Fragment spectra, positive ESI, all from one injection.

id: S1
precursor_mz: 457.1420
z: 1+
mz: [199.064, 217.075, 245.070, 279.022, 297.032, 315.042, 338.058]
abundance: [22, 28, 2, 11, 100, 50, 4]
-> Unassigned. It comes off at 0.9 min.

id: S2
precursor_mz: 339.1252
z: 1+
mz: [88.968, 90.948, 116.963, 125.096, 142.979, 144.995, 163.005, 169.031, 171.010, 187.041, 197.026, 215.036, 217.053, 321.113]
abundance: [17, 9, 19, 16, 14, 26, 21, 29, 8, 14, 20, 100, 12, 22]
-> Reads as iron adduct ion (FeC16H27O4+). (p = 0.82). It comes off at 0.9 min.

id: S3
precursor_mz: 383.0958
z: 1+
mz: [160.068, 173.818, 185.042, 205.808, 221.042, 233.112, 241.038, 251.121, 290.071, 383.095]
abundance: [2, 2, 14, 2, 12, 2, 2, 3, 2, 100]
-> Ion formula probably C15H20NaO10+. A better scan would help confirm this. (p = 0.87). It comes off at 0.9 min.
Structure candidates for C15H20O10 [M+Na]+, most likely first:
  COc1cc(C(=O)O)c(OC)cc1OC1OC(CO)C(O)C(O)C1O (in silico), p=0.06
  Glucosyringic acid, COc1cc(C(=O)O)cc(OC)c1OC1OC(CO)C(O)C(O)C1O, p=0.05
  COc1cc(C(=O)OC2OC(CO)C(O)C(O)C2O)cc(O)c1OC, p=0.05
  Benzoic acid + 1O, 2MeO, O-Hex, COc1cc(C(=O)OC2OC(CO)C(O)C(O)C2O)cc(OC)c1O, p=0.05
  not listed, p=0.79
Fragment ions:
  185.042 C6H10NaO5+
  221.042 C9H10NaO5+
  383.095 C15H20NaO10+ precursor

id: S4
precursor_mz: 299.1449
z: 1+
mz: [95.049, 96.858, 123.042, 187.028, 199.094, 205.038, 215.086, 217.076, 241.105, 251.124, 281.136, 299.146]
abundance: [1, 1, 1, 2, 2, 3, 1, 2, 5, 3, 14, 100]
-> Ion formula probably C13H24NaO6+. (p = 0.56). It comes off at 0.9 min.
Fragment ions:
  95.049 C6H7O+
  123.042 C5H8NaO2+
  199.094 C8H16NaO4+
  241.105 C10H18NaO5+
  251.124 C12H20NaO4+
  281.136 C13H22NaO5+
  299.146 C13H24NaO6+ precursor

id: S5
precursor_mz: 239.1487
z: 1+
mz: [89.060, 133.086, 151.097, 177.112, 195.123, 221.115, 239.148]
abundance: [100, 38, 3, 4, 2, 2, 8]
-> Likely pentaethylene glycol, OCCOCCOCCOCCOCCO (C10H22O6, [M+H]+). Class: Organooxygen compounds. (p = 0.89). It comes off at 0.9 min.
Structure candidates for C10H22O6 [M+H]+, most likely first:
  pentaethylene glycol, OCCOCCOCCOCCOCCO, p=0.89
  not listed, p=0.11
Fragment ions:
  89.060 C4H9O2+ (*CCOCCO)
  239.148 C10H23O6+ precursor

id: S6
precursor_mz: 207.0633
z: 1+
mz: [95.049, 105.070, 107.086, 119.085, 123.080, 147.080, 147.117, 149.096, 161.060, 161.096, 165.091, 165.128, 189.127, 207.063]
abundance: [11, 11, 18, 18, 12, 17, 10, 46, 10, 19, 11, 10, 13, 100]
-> Small ions: 119.085 C9H11+, 107.086 C8H11+, 105.070 C8H9+, 95.049 C6H7O+. It comes off at 1.0 min.

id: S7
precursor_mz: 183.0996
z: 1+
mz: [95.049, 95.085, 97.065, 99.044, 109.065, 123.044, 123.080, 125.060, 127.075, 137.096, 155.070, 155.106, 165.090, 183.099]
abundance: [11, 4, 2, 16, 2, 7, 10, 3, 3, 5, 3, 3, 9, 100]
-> Small ions: 155.106 C9H15O2+, 137.096 C9H13O+, 127.075 C7H11O2+, 125.060 C7H9O2+, 123.044 C7H7O2+, 109.065 C7H9O+, 99.044 C5H7O2+, 95.085 C7H11+, 95.049 C6H7O+. It comes off at 1.0 min.

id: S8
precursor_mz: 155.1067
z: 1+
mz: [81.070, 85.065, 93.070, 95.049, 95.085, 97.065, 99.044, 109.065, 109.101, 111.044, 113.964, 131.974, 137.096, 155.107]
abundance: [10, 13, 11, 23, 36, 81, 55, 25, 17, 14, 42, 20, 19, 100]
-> Ion C9H15O2+, likely [M+H]+ of C9H14O2; structure open. (p = 0.85). It comes off at 1.0 min.
Fragment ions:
  81.070 C6H9+
  85.065 C5H9O+
  93.070 C7H9+
  95.049 C6H7O+
  95.085 C7H11+
  97.065 C6H9O+
  99.044 C5H7O2+
  109.065 C7H9O+
  109.101 C8H13+
  111.044 C6H7O2+
  137.096 C9H13O+
  155.107 C9H15O2+ precursor

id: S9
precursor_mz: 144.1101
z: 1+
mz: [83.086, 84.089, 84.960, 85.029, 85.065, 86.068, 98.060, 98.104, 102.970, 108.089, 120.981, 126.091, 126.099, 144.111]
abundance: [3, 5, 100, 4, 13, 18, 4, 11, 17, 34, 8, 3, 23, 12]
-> Ion formula C8H15O2+; adduct and structure open. The selected precursor is its M+1 isotope peak. It comes off at 1.0 min.

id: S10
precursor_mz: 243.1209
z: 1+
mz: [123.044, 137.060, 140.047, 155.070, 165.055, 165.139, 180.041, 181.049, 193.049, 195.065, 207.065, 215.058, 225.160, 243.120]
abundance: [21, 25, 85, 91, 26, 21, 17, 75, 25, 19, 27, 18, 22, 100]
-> Small ions: 155.070 C8H11O3+, 137.060 C8H9O2+, 123.044 C7H7O2+. It comes off at 1.0 min.

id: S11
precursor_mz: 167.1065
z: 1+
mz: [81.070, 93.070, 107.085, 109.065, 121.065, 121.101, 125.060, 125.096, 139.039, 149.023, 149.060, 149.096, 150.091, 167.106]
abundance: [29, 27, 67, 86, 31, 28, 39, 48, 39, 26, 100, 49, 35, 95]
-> Ion C10H15O2+, likely [M+H]+ of C10H14O2; structure open. (p = 0.83). It comes off at 1.1 min.
Fragment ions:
  81.070 C6H9+
  93.070 C7H9+
  107.085 C8H11+
  109.065 C7H9O+
  121.065 C8H9O+
  125.060 C7H9O2+
  149.096 C10H13O+
  167.106 C10H15O2+ precursor

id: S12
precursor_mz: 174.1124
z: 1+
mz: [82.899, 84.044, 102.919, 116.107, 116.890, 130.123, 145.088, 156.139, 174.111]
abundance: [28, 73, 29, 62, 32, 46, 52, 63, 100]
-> Ion formula probably C8H16NO3+. It comes off at 1.1 min.

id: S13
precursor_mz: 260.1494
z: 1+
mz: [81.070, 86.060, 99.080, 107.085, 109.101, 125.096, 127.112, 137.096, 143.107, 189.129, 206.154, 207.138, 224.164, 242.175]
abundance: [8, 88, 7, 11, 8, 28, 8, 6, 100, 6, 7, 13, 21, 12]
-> Ion formula probably C12H22NO5+. (p = 0.51). It comes off at 1.1 min.
Fragment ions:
  81.070 C6H9+
  86.060 C4H8NO+
  99.080 C6H11O+
  107.085 C8H11+
  109.101 C8H13+
  127.112 C8H15O+
  137.096 C9H13O+
  143.107 C8H15O2+

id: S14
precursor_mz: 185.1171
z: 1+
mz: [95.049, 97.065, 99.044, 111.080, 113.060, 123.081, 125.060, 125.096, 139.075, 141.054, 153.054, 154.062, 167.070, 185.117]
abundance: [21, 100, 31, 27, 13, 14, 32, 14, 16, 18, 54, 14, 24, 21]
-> Ion C10H17O3+, likely [M+H]+ of C10H16O3; structure open. (p = 0.86). It comes off at 1.1 min.
Fragment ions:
  95.049 C6H7O+
  97.065 C6H9O+
  99.044 C5H7O2+
  111.080 C7H11O+
  113.060 C6H9O2+
  125.060 C7H9O2+
  139.075 C8H11O2+
  141.054 C7H9O3+
  185.117 C10H17O3+ precursor

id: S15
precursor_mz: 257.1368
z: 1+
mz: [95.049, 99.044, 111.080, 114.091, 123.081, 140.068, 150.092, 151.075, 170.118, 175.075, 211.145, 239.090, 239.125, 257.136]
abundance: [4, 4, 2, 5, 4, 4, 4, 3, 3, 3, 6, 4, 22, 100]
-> Mass differences fit H2O to 239.125. Small ions: 114.091 C6H12NO+, 111.080 C7H11O+, 99.044 C5H7O2+, 95.049 C6H7O+. It comes off at 1.1 min.

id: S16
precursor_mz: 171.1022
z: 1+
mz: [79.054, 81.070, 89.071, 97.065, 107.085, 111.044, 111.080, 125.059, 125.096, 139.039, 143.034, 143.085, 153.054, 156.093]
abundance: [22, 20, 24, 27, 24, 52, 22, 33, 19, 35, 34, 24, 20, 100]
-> Ion C9H15O3+, likely [M+H]+ of C9H14O3; structure open. (p = 0.78). It comes off at 1.1 min.
Structure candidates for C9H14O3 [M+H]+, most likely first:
  4-hydroxybut-2-enyl 2-methylbut-2-enoate, CC=C(C)C(=O)OCC=CCO, p=0.15
  4-hydroxybut-2-enyl 3-methylbut-2-enoate, CC(C)=CC(=O)OCC=CCO, p=0.07
  2-(Diethoxymethyl)furan, CCOC(OCC)c1ccco1, p=0.04
  not listed, p=0.74
Fragment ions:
  79.054 C6H7+
  81.070 C6H9+
  97.065 C6H9O+
  107.085 C8H11+
  111.044 C6H7O2+
  111.080 C7H11O+
  125.059 C7H9O2+

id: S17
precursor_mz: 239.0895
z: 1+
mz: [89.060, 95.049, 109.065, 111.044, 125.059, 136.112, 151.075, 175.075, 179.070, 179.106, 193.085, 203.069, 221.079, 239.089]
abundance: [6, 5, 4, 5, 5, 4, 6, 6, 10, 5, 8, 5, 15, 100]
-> Ion C10H16NaO5+, likely [M+Na]+ of C10H16O5; structure open. A better scan would help confirm this. (p = 0.84). It comes off at 1.2 min.
Fragment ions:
  89.060 C4H9O2+
  95.049 C6H7O+
  109.065 C7H9O+
  111.044 C6H7O2+
  125.059 C7H9O2+
  151.075 C9H11O2+
  179.070 C10H11O3+
  221.079 C10H14NaO4+
  239.089 C10H16NaO5+ precursor

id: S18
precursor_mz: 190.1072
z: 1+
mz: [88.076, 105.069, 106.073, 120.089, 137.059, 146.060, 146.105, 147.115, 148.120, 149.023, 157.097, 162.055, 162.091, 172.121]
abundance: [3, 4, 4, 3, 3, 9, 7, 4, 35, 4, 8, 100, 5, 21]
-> Ion formula probably C8H16NO4+. A better scan would help confirm this. It comes off at 1.2 min.

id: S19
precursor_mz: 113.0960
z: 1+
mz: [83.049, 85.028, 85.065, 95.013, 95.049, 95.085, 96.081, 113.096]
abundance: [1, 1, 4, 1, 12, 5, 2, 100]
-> Ion C7H13O+, likely [M+H]+ of C7H12O; structure open. It comes off at 1.2 min.

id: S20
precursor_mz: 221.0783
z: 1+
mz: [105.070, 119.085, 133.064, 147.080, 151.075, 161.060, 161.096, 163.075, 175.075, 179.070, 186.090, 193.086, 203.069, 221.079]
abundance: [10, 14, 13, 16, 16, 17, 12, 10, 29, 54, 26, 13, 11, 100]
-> Ion C10H14NaO4+, likely [M+Na]+ of C10H14O4; structure open. (p = 0.80). It comes off at 1.2 min.
Fragment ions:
  105.070 C8H9+
  119.085 C9H11+
  133.064 C9H9O+
  147.080 C10H11O+
  151.075 C9H11O2+
  161.060 C10H9O2+
  163.075 C10H11O2+
  179.070 C10H11O3+
  221.079 C10H14NaO4+ precursor

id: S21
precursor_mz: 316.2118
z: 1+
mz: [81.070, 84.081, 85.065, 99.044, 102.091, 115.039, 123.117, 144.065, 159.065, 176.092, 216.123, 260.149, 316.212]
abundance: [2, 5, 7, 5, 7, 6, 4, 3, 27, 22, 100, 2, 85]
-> Tentatively COC(=O)CCC(=O)OCCN1C(C)(C)CC(O)CC1(C)C (C16H29NO5, [M+H]+). (p = 0.66). It comes off at 1.3 min.
Structure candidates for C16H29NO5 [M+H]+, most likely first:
  COC(=O)CCC(=O)OCCN1C(C)(C)CC(O)CC1(C)C, p=0.66
  C=C(CC(=O)OC)OOCCN1C(C)(C)CC(O)CC1(C)C, p=0.06
  COC(=O)CCC(=O)OCCN1C(C)(C)CCC(O)C1(C)C, p=0.03
  not listed, p=0.25
Fragment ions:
  84.081 C5H10N+
  85.065 C5H9O+
  99.044 C5H7O2+
  102.091 C5H12NO+
  115.039 C5H7O3+
  159.065 C7H11O4+
  176.092 C7H14NO4+
  216.123 C10H18NO4+
  316.212 C16H30NO5+ precursor

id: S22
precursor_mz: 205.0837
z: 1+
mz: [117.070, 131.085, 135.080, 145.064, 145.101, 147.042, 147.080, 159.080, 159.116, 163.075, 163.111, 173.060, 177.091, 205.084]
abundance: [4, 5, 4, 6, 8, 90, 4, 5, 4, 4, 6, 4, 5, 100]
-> Ion formula probably C10H14NaO3+. (p = 0.73). It comes off at 1.3 min.
Structure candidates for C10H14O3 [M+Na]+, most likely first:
  2,2,6-trimethyl-7,7a-dihydro-3aH-1,3-benzodioxol-4-one, CC1=CC(=O)C2OC(C)(C)OC2C1, p=0.09
  2,2-dimethyl-4,4a,8,8a-tetrahydro-1,3-benzodioxin-5-one, CC1(C)OCC2C(=O)C=CCC2O1, p=0.07
  5-[(4S)-2,2-dimethyl-1,3-dioxolan-4-yl]penta-2,4-dienal, CC1(C)OCC(C=CC=CC=O)O1, p=0.06
  2,2,3a-trimethyl-4,7a-dihydro-1,3-benzodioxol-5-one, CC1(C)OC2C=CC(=O)CC2(C)O1, p=0.04
  2,2,7a-trimethyl-3a,4-dihydro-1,3-benzodioxol-5-one, CC1(C)OC2CC(=O)C=CC2(C)O1, p=0.03
  not listed, p=0.71
Fragment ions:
  117.070 C9H9+
  131.085 C10H11+
  145.064 C10H9O+
  147.042 C7H8NaO2+
  163.075 C10H11O2+
  205.084 C10H14NaO3+ precursor

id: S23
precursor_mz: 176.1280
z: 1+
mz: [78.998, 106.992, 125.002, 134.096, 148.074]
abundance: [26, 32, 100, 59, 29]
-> Ion formula probably C8H18NO3+. It comes off at 1.3 min.

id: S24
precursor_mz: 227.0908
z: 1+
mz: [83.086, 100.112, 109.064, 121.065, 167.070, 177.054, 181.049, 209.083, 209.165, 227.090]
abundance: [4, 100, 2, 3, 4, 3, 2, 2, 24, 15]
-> Ion formula probably C11H15O5+. A better scan would help confirm this. Some main peaks are unassigned, so the spectrum may be mixed. It comes off at 1.4 min.

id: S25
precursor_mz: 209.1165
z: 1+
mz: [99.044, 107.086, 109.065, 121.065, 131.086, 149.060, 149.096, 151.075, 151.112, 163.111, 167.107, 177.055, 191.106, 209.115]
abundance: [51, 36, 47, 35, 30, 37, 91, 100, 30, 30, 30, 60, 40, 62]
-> Mass differences fit H2O to 191.106, C2H2O to 167.107, CH2O2 to 163.111, C2H4O2 to 149.096. Small ions: 167.107 C10H15O2+, 163.111 C11H15O+, 151.112 C10H15O+, 149.096 C10H13O+, 131.086 C10H11+, 121.065 C8H9O+, 109.065 C7H9O+, 107.086 C8H11+, 99.044 C5H7O2+. It comes off at 1.5 min.

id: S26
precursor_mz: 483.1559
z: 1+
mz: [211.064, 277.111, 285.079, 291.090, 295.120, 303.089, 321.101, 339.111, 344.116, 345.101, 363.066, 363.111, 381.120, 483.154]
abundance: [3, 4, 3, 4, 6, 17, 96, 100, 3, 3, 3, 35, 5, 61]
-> Candidate ion formulas, none certain: C23H28N2NaO6S+ (score 0.31, explains 98%). It comes off at 1.6 min.

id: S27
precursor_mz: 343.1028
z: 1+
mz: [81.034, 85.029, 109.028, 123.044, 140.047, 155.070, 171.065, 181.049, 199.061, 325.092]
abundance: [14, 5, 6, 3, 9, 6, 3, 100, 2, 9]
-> Tentatively COc1cc(C(=O)OCC2OC(O)C(O)C(O)C2O)cc(OC)c1O or a related isomer (C15H20O10, [M+H-H2O]+). Class: Tannins. (p = 0.59). It comes off at 1.6 min.
Structure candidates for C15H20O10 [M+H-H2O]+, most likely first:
  COc1cc(C(=O)OCC2OC(O)C(O)C(O)C2O)cc(OC)c1O, p=0.59
  Benzoic acid + 1O, 2MeO, O-Hex, COc1cc(C(=O)OC2OC(CO)C(O)C(O)C2O)cc(OC)c1O, p=0.05
  not listed, p=0.36
Fragment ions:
  81.034 C5H5O+
  85.029 C4H5O2+
  109.028 C6H5O2+
  155.070 C8H11O3+
  181.049 C9H9O4+
  325.092 C15H17O8+

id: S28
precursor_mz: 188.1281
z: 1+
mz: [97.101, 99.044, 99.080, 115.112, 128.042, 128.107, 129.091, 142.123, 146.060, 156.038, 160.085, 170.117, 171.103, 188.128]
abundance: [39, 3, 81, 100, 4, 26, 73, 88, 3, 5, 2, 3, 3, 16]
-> Tentatively 2-amino-4-oxononanoic acid, CCCCCC(=O)CC(N)C(=O)O (C9H17NO3, [M+H]+). Class: Carboxylic acids and derivatives. (p = 0.52). It comes off at 1.6 min.
Structure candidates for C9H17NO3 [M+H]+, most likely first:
  2-amino-4-oxononanoic acid, CCCCCC(=O)CC(N)C(=O)O, p=0.52
  not listed, p=0.48
Fragment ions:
  97.101 C7H13+
  99.080 C6H11O+
  115.112 C7H15O+
  128.107 C7H14NO+
  129.091 C7H13O2+
  142.123 C8H16NO+
  188.128 C9H18NO3+ precursor

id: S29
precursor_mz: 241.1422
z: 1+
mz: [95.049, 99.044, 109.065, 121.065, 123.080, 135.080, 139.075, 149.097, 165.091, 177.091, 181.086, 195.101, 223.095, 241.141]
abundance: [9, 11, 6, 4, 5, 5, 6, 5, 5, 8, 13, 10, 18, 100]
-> Mass differences fit C2H6O to 195.101. Small ions: 165.091 C10H13O2+, 121.065 C8H9O+, 109.065 C7H9O+, 99.044 C5H7O2+, 95.049 C6H7O+. It comes off at 1.7 min.

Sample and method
Organism listed for the study: Homo sapiens
Instrument: Q Exactive
Sample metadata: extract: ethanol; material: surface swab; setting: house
Title: Homechem LCMS data
Tags: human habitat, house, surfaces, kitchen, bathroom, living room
